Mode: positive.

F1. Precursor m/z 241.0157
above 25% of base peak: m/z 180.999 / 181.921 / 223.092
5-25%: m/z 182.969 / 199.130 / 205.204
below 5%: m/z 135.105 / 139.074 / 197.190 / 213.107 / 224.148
Reads as inorganic or metal-containing ion. A better scan would help confirm this. Observed at 5319 s.

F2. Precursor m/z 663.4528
above 25% of base peak: m/z 495.265 [C30H40O4P+] / 551.328 [C34H48O4P+]
5-25%: m/z 439.203 [C26H32O4P+] / 607.391 [C38H56O4P+ (loss of C4H8)]
Tentatively Tris(2,4-di-tert-butylphenyl)phosphate, CC(C)(C)c1ccc(OP(=O)(Oc2ccc(C(C)(C)C)cc2C(C)(C)C)Oc2ccc(C(C)(C)C)cc2C(C)(C)C)c(C(C)(C)C)c1 (C42H63O4P, [M+H]+). Observed at 5323 s.
Structure candidates for C42H63O4P [M+H]+, most likely first: Tris(2,4-di-tert-butylphenyl)phosphate, CC(C)(C)c1ccc(OP(=O)(Oc2ccc(C(C)(C)C)cc2C(C)(C)C)Oc2ccc(C(C)(C)C)cc2C(C)(C)C)c(C(C)(C)C)c1, p=54%; tris(3,5-ditert-butylphenyl) phosphate, CC(C)(C)c1cc(OP(=O)(Oc2cc(C(C)(C)C)cc(C(C)(C)C)c2)Oc2cc(C(C)(C)C)cc(C(C)(C)C)c2)cc(C(C)(C)C)c1, p=4%; not listed, p=42%

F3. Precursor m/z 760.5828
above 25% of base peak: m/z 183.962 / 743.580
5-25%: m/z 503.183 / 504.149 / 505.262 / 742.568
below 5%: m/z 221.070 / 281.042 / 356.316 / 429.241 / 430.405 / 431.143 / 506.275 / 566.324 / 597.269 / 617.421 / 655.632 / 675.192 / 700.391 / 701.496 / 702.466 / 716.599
Best ion formula, uncertain: C42H83NO8P+. A better scan would help confirm this. Some main peaks are unassigned, so the spectrum may be mixed. Observed at 5326 s.

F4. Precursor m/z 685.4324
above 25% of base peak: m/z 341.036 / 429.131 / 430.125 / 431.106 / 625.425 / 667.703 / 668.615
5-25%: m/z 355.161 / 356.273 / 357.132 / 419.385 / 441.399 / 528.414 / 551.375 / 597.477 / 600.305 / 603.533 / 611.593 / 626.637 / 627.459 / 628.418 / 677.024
Best ion formula, uncertain: C42H63NaO4P+. This ion alone may not settle the call. Observed at 5328 s.

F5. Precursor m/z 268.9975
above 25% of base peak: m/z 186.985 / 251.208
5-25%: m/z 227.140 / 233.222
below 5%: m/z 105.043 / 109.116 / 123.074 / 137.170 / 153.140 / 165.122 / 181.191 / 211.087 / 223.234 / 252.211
Reads as salt cluster ion (C6H9O6Na4+). A better scan would help confirm this. Observed at 5329 s.

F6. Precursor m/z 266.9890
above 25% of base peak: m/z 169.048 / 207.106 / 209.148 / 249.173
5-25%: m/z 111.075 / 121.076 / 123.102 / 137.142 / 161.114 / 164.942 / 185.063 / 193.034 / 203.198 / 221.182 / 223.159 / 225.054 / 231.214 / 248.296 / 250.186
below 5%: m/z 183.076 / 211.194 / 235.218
Reads as inorganic or metal-containing ion. A better scan would help confirm this. Observed at 5331 s.

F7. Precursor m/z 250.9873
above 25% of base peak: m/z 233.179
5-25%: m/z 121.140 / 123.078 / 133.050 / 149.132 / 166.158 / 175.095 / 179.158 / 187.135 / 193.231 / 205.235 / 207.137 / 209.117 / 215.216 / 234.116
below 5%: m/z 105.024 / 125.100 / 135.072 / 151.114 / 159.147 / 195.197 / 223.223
Reads as inorganic or metal-containing ion. A better scan would help confirm this. Observed at 5346 s.

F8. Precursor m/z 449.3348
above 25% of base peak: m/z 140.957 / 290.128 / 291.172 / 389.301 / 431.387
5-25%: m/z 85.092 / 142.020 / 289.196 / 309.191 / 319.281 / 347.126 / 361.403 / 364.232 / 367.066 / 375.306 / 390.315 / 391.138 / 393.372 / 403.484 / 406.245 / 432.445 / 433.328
Best ion formula, uncertain: C26H45N2O4+. A better scan would help confirm this. Observed at 5351 s.

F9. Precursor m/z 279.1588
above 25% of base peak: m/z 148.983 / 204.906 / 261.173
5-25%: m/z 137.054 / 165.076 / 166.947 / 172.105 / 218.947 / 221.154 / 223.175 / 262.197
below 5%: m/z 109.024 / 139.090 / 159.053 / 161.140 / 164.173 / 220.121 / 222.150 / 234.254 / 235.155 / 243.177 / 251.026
The ion is C16H23O4+. A better scan would help confirm this. Some main peaks are unassigned, so the spectrum may be mixed. Observed at 5361 s.

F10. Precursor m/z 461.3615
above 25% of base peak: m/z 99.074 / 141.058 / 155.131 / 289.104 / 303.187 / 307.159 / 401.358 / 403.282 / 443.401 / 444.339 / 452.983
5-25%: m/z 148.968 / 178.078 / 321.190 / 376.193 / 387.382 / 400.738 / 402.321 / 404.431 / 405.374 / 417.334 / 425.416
Best ion formula, uncertain: C29H49O4+. A better scan would help confirm this. Some main peaks are unassigned, so the spectrum may be mixed. Observed at 5362 s.

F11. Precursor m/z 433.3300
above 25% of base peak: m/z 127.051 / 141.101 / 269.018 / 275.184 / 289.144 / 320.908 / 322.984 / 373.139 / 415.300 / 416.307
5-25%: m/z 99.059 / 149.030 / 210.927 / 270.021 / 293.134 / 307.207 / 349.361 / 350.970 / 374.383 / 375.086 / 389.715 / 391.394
Best ion formula, uncertain: C27H45O4+. A better scan would help confirm this. Some main peaks are unassigned, so the spectrum may be mixed. Observed at 5368 s.

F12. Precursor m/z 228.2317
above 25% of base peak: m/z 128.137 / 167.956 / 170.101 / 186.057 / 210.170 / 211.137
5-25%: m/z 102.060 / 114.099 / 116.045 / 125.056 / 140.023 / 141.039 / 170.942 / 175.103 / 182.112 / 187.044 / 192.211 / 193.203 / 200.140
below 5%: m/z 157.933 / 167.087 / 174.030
Best ion formula, uncertain: C14H30NO+. A better scan would help confirm this. Some main peaks are unassigned, so the spectrum may be mixed. Observed at 5370 s.

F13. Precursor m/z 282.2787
above 25% of base peak: m/z 247.242 [C18H31+ (loss of H2O + NH3)] / 265.252 [C18H33O+ (loss of NH3)] / 282.279 [C18H36NO+ precursor]
5-25%: m/z 95.085 [C7H11+] / 97.101 [C7H13+] / 100.075 [C5H10NO+] / 109.101 [C8H13+] / 111.080 [C7H11O+] / 111.117 [C8H15+] / 114.091 [C6H12NO+] / 121.101 [C9H13+] / 128.107 [C7H14NO+] / 135.117 [C10H15+] / 149.132 [C11H17+] / 156.138 [C9H18NO+] / 163.148
below 5%: m/z 123.117 [C9H15+] / 125.096 [C8H13O+] / 139.111 [C9H15O+] / 142.122 [C8H16NO+] / 170.154 [C10H20NO+] / 177.164
Tentatively the lipid FA 18:1 amide (C18H35NO, [M+H]+). Observed at 5376 s.

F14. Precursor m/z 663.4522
above 25% of base peak: m/z 495.265 [C30H40O4P+] / 551.328 [C34H48O4P+]
5-25%: m/z 439.202 [C26H32O4P+] / 607.390 [C38H56O4P+ (loss of C4H8)]
Tentatively Tris(2,4-di-tert-butylphenyl)phosphate, CC(C)(C)c1ccc(OP(=O)(Oc2ccc(C(C)(C)C)cc2C(C)(C)C)Oc2ccc(C(C)(C)C)cc2C(C)(C)C)c(C(C)(C)C)c1 (C42H63O4P, [M+H]+). Observed at 5384 s.
Structure candidates for C42H63O4P [M+H]+, most likely first: Tris(2,4-di-tert-butylphenyl)phosphate, CC(C)(C)c1ccc(OP(=O)(Oc2ccc(C(C)(C)C)cc2C(C)(C)C)Oc2ccc(C(C)(C)C)cc2C(C)(C)C)c(C(C)(C)C)c1, p=54%; tris(3,5-ditert-butylphenyl) phosphate, CC(C)(C)c1cc(OP(=O)(Oc2cc(C(C)(C)C)cc(C(C)(C)C)c2)Oc2cc(C(C)(C)C)cc(C(C)(C)C)c2)cc(C(C)(C)C)c1, p=4%; not listed, p=42%

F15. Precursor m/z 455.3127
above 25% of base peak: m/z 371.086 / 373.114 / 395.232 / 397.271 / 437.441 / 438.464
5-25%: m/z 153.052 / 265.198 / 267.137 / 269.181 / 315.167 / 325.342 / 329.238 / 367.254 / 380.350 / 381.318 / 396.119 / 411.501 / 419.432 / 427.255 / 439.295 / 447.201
Best ion formula, uncertain: C27H44NaO4+. A better scan would help confirm this. Observed at 5386 s.

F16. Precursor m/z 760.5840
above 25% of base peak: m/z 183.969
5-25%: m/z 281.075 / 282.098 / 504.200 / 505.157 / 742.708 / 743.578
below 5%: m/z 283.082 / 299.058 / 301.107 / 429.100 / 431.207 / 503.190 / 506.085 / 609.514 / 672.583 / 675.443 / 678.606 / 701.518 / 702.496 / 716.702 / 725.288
Best ion formula, uncertain: C42H83NO8P+. A better scan would help confirm this. Some main peaks are unassigned, so the spectrum may be mixed. Observed at 5387 s.

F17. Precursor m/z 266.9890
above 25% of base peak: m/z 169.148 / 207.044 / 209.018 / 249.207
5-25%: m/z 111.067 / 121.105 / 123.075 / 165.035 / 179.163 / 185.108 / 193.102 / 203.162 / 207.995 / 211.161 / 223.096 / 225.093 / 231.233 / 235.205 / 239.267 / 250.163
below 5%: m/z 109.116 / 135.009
Reads as inorganic or metal-containing ion. A better scan would help confirm this. Observed at 5393 s.

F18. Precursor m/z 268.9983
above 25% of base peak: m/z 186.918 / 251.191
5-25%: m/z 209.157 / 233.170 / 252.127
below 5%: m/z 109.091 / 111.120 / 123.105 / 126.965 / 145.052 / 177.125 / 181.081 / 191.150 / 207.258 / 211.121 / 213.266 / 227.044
Reads as salt cluster ion (C6H9O6Na4+). A better scan would help confirm this. Observed at 5397 s.

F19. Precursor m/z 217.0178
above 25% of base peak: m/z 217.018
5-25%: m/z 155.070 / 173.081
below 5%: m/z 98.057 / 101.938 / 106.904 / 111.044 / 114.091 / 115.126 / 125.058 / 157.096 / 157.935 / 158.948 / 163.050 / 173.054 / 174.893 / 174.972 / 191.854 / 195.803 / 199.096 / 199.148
Low-mass fragments fit 111.044 C6H7O2+. No formula scored well. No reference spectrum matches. Observed at 5400 s.

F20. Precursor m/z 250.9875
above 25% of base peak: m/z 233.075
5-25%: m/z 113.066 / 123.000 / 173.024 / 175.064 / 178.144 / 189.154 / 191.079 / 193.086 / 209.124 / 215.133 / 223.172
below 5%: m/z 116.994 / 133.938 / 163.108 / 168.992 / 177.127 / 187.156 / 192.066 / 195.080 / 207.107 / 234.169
Reads as inorganic or metal-containing ion. A better scan would help confirm this. Observed at 5403 s.

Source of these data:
Sample origin: Homo sapiens
Instrument: LTQ Orbitrap Velos
Study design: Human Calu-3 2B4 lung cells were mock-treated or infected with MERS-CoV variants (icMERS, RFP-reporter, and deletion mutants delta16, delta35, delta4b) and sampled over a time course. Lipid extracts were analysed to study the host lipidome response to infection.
Time: 0 hours
Method: lipidomics, positive mode
Material: Calu-3 2B4 cells
Treatment: mock infection
Project: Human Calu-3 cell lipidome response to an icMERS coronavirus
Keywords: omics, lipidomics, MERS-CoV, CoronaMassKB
